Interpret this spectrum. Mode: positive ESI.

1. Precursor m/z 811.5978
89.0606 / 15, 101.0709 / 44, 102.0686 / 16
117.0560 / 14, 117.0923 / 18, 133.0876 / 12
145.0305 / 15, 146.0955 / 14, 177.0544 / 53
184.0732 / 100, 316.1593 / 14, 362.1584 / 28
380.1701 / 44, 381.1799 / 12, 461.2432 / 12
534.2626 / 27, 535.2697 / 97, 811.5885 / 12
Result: Small ions: 101.0709 C4H9N2O+, 89.0606 C4H9O2+. Commonly read as 89.0606 (polyethylene glycol unit), though other structures fit. No confident formula. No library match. Retention time: 6.2 min.

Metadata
Organism or sample type: Zea mays with Bacillus subtilis
Mass spectrometer: Q-Exactive
Preparation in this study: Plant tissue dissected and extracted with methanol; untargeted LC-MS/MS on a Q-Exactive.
Extract: methanol
Material: corn plant tissue
Treatment: Bacillus subtilis inoculation
Study: Corn-Bacillus Interaction V
Repository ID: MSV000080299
